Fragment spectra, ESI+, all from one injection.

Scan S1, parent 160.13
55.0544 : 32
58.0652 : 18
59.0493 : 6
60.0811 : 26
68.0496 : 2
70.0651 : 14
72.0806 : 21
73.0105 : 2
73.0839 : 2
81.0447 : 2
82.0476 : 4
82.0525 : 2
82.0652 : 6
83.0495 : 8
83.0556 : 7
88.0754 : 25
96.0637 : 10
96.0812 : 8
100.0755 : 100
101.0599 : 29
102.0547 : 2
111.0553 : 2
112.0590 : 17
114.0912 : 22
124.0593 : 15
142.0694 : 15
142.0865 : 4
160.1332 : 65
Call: Fragments with one fitting formula: 114.0912 C6H12NO+, 100.0755 C5H10NO+, 88.0754 C4H10NO+. RT = 643 s

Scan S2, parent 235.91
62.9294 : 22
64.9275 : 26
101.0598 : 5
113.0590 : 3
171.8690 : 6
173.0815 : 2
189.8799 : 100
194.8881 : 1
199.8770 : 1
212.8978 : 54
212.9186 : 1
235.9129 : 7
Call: Likely inorganic or metal-containing ion. (p = 0.80). RT = 644 s

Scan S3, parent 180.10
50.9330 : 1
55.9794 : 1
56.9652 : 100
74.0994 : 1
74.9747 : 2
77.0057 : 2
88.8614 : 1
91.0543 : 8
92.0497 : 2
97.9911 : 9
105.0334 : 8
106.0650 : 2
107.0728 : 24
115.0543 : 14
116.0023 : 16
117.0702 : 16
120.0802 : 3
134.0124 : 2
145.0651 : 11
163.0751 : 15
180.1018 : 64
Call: Fragments with one fitting formula: 91.0543 C7H7+. RT = 642 s

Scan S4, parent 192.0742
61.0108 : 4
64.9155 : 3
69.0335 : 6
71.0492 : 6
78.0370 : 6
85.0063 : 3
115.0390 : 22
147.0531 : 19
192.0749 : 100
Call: Fragments with one fitting formula: 115.0390 C5H7O3+, 71.0492 C4H7O+, 69.0335 C4H5O+. RT = 647 s

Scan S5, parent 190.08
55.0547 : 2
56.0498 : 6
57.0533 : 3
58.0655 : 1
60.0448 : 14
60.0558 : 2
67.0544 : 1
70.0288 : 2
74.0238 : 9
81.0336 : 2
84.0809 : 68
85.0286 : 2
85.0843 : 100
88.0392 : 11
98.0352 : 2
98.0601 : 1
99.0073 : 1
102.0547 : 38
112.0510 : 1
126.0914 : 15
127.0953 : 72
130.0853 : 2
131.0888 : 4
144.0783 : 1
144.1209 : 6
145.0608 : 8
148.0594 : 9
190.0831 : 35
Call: Fragments with one fitting formula: 102.0547 C4H8NO2+, 60.0448 C2H6NO+. RT = 648 s

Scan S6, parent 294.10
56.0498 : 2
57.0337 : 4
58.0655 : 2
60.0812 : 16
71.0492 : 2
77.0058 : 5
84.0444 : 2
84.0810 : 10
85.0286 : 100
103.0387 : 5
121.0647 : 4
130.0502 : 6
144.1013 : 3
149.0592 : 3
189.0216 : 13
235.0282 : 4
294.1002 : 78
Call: Fragments with one fitting formula: 130.0502 C5H8NO3+, 85.0286 C4H5O2+, 84.0810 C5H10N+, 60.0812 C3H10N+. Possible markers: 85.0286 (the acylcarnitine marker). RT = 645 s

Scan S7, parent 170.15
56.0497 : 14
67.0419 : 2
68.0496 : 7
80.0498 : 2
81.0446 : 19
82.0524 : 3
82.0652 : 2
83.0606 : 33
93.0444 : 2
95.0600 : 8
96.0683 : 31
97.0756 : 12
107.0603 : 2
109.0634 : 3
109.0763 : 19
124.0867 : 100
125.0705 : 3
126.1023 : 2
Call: Not annotated. RT = 642 s

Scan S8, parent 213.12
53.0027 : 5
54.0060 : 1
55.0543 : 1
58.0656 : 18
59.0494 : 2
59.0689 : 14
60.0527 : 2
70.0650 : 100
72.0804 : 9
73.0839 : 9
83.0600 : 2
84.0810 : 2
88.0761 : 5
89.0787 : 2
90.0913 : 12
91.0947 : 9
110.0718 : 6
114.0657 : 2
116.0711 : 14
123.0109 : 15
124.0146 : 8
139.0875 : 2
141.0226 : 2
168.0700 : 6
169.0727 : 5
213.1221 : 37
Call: Fragments with one fitting formula: 116.0711 C5H10NO2+, 90.0913 C4H12NO+, 88.0761 C4H10NO+, 72.0804 C4H10N+, 70.0650 C4H8N+, 58.0656 C3H8N+. Possible markers: 70.0650 (proline immonium). RT = 645 s

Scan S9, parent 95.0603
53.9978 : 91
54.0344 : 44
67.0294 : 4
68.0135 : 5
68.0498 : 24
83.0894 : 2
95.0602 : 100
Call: Fragments with one fitting formula: 68.0498 C4H6N+. RT = 646 s

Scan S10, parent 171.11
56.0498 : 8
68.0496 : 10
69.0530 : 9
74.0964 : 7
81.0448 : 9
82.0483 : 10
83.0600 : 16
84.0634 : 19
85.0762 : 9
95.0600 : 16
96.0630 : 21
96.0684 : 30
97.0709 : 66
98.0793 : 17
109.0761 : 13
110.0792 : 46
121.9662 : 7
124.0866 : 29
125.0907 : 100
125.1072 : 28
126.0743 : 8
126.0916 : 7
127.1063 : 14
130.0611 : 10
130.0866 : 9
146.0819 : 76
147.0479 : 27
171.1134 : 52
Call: Fragments with one fitting formula: 124.0866 C6H10N3+, 95.0600 C5H7N2+, 74.0964 C4H12N+. RT = 647 s

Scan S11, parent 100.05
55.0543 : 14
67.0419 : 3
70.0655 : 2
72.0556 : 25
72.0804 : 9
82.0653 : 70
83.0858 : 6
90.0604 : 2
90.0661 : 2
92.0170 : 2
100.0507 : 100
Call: Fragments with one fitting formula: 72.0556 C2H6N3+, 55.0543 C4H7+. RT = 647 s

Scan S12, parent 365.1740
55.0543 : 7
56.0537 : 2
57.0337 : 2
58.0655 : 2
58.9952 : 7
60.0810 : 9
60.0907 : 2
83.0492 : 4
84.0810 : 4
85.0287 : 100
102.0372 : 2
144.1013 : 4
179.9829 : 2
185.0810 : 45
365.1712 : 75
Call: Fragments with one fitting formula: 85.0287 C4H5O2+, 60.0810 C3H10N+, 55.0543 C4H7+. Possible markers: 85.0287 (the acylcarnitine marker). RT = 645 s

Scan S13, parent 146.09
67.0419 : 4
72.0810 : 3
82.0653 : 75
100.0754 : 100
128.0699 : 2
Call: Not annotated. RT = 646 s

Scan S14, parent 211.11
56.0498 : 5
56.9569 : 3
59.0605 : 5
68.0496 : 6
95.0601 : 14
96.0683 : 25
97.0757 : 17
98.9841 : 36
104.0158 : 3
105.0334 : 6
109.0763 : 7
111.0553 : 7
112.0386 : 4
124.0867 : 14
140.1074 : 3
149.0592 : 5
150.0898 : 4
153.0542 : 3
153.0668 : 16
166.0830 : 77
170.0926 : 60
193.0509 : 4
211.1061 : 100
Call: Fragments with one fitting formula: 109.0763 C6H9N2+, 59.0605 C2H7N2+, 56.0498 C3H6N+. RT = 643 s

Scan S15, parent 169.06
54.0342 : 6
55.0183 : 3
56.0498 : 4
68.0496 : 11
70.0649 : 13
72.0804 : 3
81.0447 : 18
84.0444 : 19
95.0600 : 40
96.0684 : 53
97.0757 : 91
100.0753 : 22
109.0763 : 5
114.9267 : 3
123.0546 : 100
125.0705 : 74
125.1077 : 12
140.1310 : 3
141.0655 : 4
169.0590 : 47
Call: Fragments with one fitting formula: 109.0763 C6H9N2+, 100.0753 C5H10NO+, 97.0757 C5H9N2+, 95.0600 C5H7N2+, 84.0444 C4H6NO+, 81.0447 C4H5N2+, 70.0649 C4H8N+, 68.0496 C4H6N+, 54.0342 C3H4N+. Possible markers: 84.0444 (glutamate or glutamine fragment). RT = 642 s

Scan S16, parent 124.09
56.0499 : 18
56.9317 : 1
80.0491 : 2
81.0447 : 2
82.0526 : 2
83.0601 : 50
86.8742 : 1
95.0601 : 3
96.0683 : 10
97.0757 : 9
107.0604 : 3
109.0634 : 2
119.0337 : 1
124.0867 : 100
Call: No confident match or formula. RT = 646 s

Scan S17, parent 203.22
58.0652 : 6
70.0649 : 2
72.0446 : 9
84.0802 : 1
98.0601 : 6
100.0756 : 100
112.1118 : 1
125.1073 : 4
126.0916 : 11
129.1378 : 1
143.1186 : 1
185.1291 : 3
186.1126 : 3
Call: No confident match or formula. RT = 644 s

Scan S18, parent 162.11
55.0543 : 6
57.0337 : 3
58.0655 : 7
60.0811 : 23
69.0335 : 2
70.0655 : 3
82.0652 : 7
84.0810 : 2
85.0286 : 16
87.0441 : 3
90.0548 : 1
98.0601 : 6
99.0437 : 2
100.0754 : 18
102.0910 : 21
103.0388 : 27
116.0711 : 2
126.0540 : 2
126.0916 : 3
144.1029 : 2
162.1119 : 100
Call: Fragments with one fitting formula: 116.0711 C5H10NO2+. RT = 643 s

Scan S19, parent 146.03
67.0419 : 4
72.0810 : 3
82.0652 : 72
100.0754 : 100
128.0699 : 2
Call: No confident match or formula. RT = 643 s

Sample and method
Organism: Homo sapiens
MS platform: Q Exactive
Method: pHILIC, Q Exactive, positive mode MS/MS
Smoking: NonSmoker
Extract: chloroform/methanol/water (1:3:1)
Material: urine
Clinical group: resistant hypertension patients
Study: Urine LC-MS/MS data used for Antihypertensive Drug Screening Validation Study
